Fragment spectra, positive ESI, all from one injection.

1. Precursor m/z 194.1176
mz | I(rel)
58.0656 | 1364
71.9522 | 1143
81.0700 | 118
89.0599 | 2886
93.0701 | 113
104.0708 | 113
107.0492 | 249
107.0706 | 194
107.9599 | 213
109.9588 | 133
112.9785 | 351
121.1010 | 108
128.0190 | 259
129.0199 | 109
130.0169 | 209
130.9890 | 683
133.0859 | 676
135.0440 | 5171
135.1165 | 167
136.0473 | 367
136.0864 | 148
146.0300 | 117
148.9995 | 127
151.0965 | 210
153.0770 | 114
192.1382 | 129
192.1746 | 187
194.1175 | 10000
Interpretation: Tentative composition C11H16NO2+. The call may need more than this one scan. It comes off at 1514 s.
Peak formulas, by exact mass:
58.0656: C3H8N+
107.0492: C7H7O+ loss of C4H9NO
135.0440: C8H7O2+ loss of C3H9N
194.1175: C11H16NO2+ (precursor)

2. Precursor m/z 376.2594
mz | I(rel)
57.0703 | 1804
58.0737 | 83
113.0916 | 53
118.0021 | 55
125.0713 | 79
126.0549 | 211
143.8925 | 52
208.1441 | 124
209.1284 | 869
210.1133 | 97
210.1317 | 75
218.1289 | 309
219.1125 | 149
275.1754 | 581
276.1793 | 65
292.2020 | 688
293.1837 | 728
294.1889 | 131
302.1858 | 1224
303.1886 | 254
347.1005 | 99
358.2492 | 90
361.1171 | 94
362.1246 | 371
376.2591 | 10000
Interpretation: [M+H]+ of C21H33N3O3, probably CC(C)(C)C(=O)Nc1cc(NC(=O)C(C)(C)C)cc(NC(=O)C(C)(C)C)c1. Likely class: Benzene and substituted derivatives. It comes off at 1515 s.
Ranked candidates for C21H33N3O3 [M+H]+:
CC(C)(C)C(=O)Nc1cc(NC(=O)C(C)(C)C)cc(NC(=O)C(C)(C)C)c1: 74%
none of these: 26%
Peak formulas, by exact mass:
57.0703: C4H9+ (piece *C(C)(C)C)
125.0713: C6H9N2O+
126.0549: C6H8NO2+
208.1441: C11H18N3O+
209.1284: C11H17N2O2+
210.1133: C11H16NO3+
218.1289: C12H16N3O+
219.1125: C12H15N2O2+
275.1754: C16H23N2O2+ (piece *c1cc(NC(=O)C(C)(C)C)cc(NC(=O)C(C)(C)C)c1)
292.2020: C16H26N3O2+ (piece *Nc1cc(NC(=O)C(C)(C)C)cc(NC(=O)C(C)(C)C)c1)
302.1858: C17H24N3O2+ loss of C4H10O
358.2492: C21H32N3O2+ loss of H2O
376.2591: C21H34N3O3+ (precursor)

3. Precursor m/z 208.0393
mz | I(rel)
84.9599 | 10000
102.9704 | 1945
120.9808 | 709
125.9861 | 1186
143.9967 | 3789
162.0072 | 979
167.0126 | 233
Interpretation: Likely calcium adduct ion: CaC7H10N3O2+. It comes off at 1515 s.

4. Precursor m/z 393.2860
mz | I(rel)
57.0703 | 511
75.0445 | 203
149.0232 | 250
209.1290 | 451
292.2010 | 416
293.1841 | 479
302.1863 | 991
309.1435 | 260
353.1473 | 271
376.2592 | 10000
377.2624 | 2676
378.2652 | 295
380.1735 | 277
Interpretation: [M+NH4]+ of C21H33N3O3; best candidate, uncertain: CC(C)(C)C(=O)Nc1cc(NC(=O)C(C)(C)C)cc(NC(=O)C(C)(C)C)c1. It comes off at 1516 s.
Ranked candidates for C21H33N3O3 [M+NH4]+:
CC(C)(C)C(=O)Nc1cc(NC(=O)C(C)(C)C)cc(NC(=O)C(C)(C)C)c1: 66%
N-[3,5-bis(2-methylbutanoylamino)phenyl]-2-methylbutanamide, CCC(C)C(=O)Nc1cc(NC(=O)C(C)CC)cc(NC(=O)C(C)CC)c1: 5%
none of these: 29%
Peak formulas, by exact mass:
57.0703: C4H9+
209.1290: C11H17N2O2+
292.2010: C16H26N3O2+
376.2592: C21H34N3O3+ loss of NH3

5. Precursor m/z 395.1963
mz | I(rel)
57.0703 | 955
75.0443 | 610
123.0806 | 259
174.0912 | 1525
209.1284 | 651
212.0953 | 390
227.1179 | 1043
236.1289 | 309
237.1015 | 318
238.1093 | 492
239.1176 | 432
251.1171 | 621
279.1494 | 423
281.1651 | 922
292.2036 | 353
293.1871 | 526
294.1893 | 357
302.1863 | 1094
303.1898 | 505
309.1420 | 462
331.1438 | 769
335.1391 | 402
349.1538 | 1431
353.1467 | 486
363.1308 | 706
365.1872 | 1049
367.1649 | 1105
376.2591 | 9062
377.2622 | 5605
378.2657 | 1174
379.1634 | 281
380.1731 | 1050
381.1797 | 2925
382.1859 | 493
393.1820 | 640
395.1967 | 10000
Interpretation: C23H27N2O4+; most likely C23H26N2O4 as [M+H]+. No structure assigned. It comes off at 1516 s.

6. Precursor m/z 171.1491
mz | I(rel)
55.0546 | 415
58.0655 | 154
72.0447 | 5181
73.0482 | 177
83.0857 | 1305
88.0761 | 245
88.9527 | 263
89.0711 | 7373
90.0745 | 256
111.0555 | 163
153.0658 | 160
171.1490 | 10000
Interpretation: C9H19N2O+; most likely C9H18N2O as [M+H]+. No structure assigned. It comes off at 1516 s.
Ranked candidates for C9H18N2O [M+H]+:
3-Cyclohexyl-1,1-dimethylurea, CN(C)C(=O)NC1CCCCC1: 14%
none of these: 86%
Peak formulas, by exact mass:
55.0546: C4H7+
72.0447: C3H6NO+ loss of C6H13N
83.0857: C6H11+ loss of C3H8N2O
89.0711: C3H9N2O+ loss of C6H10
171.1490: C9H19N2O+ (precursor)

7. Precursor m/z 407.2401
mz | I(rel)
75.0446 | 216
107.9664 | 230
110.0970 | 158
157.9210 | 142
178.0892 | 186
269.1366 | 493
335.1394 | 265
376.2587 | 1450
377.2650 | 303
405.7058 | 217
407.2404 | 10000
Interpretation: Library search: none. Formula: undetermined. Fragments with one fitting formula: 110.0970 C7H12N+, 75.0446 C3H7O2+. It comes off at 1516 s.

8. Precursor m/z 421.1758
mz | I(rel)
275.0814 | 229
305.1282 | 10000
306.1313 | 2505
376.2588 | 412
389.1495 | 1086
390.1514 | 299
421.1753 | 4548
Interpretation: C24H25N2O5+; most likely C24H24N2O5 as [M+H]+. No structure assigned. It comes off at 1518 s.
Peak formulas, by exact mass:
305.1282: C19H17N2O2+
389.1495: C23H21N2O4+ loss of CH4O
421.1753: C24H25N2O5+ (precursor)

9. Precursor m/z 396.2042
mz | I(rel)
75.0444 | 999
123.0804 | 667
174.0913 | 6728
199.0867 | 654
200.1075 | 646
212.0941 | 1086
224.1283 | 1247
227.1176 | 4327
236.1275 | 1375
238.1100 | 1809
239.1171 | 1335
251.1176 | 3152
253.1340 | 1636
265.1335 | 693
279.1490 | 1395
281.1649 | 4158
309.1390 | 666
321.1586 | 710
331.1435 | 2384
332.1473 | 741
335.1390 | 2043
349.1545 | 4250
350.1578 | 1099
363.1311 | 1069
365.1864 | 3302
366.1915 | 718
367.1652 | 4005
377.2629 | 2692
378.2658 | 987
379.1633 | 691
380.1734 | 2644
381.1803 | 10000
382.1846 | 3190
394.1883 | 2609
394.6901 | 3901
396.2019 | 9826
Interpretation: Likely calcium adduct ion: CaC17H35NO5Na+. It comes off at 1519 s.

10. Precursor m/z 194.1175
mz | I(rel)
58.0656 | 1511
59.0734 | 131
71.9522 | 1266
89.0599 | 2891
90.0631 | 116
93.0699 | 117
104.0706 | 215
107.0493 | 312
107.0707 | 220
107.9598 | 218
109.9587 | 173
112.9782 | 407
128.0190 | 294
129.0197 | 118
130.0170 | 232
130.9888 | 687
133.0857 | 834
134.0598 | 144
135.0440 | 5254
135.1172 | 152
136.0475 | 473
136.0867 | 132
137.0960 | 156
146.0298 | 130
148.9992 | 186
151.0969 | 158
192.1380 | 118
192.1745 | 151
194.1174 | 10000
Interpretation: Tentative composition C11H16NO2+. The call may need more than this one scan. It comes off at 1519 s.
Ranked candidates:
(3-carboxyphenyl)methyl-trimethylazanium, C[N+](C)(C)Cc1cccc(C(=O)O)c1 as [M]+: 16%
(4-carboxyphenyl)methyl-trimethylazanium, C[N+](C)(C)Cc1ccc(C(=O)O)cc1 as [M]+: 12%
1,3-Benzodioxolylbutanamine, CCC(N)Cc1ccc2c(c1)OCO2 as [M+H]+: 8%
none of these: 64%
Peak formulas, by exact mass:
58.0656: C3H8N+
104.0706: C4H10NO2+ loss of C7H6
107.0493: C7H7O+ loss of C4H9NO
135.0440: C8H7O2+ loss of C3H9N
194.1174: C11H16NO2+ (precursor)

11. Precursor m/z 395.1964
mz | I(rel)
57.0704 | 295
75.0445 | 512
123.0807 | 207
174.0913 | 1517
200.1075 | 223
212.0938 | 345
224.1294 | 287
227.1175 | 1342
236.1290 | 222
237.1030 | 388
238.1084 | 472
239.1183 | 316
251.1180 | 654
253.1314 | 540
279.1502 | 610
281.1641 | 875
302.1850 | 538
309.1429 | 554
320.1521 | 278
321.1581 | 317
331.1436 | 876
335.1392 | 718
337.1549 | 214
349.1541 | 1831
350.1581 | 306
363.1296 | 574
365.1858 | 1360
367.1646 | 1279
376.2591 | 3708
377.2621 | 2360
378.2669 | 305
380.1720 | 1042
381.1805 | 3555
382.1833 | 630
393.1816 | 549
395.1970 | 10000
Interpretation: C23H27N2O4+; most likely C23H26N2O4 as [M+H]+. No structure assigned. It comes off at 1520 s.
Peak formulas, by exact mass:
57.0704: C4H9+
75.0445: C3H7O2+
123.0807: C8H11O+
174.0913: C11H12NO+
200.1075: C13H14NO+
224.1294: C12H18NO3+
227.1175: C14H15N2O+
236.1290: C13H18NO3+
237.1030: C15H13N2O+
238.1084: C12H16NO4+
239.1183: C15H15N2O+
251.1180: C16H15N2O+
253.1314: C13H19NO4+•
279.1502: C18H19N2O+
281.1641: C18H21N2O+
321.1581: C20H21N2O2+ loss of C3H6O2
331.1436: C21H19N2O2+ loss of C2H8O2
335.1392: C20H19N2O3+ loss of C3H8O
337.1549: C20H21N2O3+ loss of C3H6O
349.1541: C21H21N2O3+ loss of C2H6O
365.1858: C22H25N2O3+ loss of CH2O
367.1646: C21H23N2O4+ loss of C2H4
380.1720: C22H24N2O4+•
381.1805: C22H25N2O4+ loss of CH2
395.1970: C23H27N2O4+ (precursor)

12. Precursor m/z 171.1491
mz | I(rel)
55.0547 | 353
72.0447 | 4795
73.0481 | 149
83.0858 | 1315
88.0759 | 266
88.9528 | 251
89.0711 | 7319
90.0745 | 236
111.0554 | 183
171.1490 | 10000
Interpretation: C9H19N2O+; most likely C9H18N2O as [M+H]+. No structure assigned. It comes off at 1521 s.
Ranked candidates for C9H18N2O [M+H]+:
3-Cyclohexyl-1,1-dimethylurea, CN(C)C(=O)NC1CCCCC1: 14%
none of these: 86%
Peak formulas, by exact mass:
55.0547: C4H7+
72.0447: C3H6NO+ loss of C6H13N
83.0858: C6H11+ loss of C3H8N2O
89.0711: C3H9N2O+ loss of C6H10
171.1490: C9H19N2O+ (precursor)

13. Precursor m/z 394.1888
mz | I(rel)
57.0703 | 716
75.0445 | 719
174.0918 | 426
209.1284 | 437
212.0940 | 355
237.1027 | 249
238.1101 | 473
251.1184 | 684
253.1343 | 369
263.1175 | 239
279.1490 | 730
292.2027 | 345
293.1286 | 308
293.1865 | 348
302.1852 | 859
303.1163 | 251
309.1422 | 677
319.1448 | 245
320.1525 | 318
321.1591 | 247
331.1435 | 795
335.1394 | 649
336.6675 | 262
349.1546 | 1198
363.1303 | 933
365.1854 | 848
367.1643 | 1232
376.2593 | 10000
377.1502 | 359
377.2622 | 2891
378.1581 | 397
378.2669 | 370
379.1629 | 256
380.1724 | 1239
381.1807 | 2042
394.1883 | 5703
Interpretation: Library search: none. Formula: undetermined. Fragments with one fitting formula: 75.0445 C3H7O2+, 57.0703 C4H9+. It comes off at 1521 s.

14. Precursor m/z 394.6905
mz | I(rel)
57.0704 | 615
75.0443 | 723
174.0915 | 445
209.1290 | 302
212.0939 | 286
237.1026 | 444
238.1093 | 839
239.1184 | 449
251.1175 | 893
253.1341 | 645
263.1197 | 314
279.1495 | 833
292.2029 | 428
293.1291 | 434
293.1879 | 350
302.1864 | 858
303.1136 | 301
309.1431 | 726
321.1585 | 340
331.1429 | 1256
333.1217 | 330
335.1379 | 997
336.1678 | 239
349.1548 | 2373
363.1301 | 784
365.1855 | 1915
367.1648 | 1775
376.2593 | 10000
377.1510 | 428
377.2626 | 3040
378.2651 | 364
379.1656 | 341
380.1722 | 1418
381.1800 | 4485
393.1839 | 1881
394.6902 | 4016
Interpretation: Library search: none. Formula: undetermined. Fragments with one fitting formula: 75.0443 C3H7O2+, 57.0704 C4H9+. It comes off at 1522 s.

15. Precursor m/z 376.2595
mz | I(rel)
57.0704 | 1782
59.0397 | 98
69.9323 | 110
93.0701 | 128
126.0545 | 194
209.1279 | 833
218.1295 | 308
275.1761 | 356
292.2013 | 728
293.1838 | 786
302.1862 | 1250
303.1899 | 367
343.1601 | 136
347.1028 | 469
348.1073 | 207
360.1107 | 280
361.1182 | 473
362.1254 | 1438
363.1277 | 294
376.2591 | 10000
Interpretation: [M+H]+ of C21H33N3O3, probably CC(C)(C)C(=O)Nc1cc(NC(=O)C(C)(C)C)cc(NC(=O)C(C)(C)C)c1. Likely class: Benzene and substituted derivatives. This scan alone may not settle the call. It comes off at 1523 s.
Ranked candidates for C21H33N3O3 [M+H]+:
CC(C)(C)C(=O)Nc1cc(NC(=O)C(C)(C)C)cc(NC(=O)C(C)(C)C)c1: 70%
none of these: 30%
Peak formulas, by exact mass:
57.0704: C4H9+ (piece *C(C)(C)C)
93.0701: C7H9+
126.0545: C6H8NO2+
209.1279: C11H17N2O2+
218.1295: C12H16N3O+
275.1761: C16H23N2O2+ (piece *c1cc(NC(=O)C(C)(C)C)cc(NC(=O)C(C)(C)C)c1)
292.2013: C16H26N3O2+ (piece *Nc1cc(NC(=O)C(C)(C)C)cc(NC(=O)C(C)(C)C)c1)
302.1862: C17H24N3O2+ loss of C4H10O
376.2591: C21H34N3O3+ (precursor)

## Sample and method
Organism: Mitragyna speciosa
Mass spectrometer: Q Exactive Plus
Method: positive mode, Q Exactive Plus
Material: leaf
Strain: red vein
Title: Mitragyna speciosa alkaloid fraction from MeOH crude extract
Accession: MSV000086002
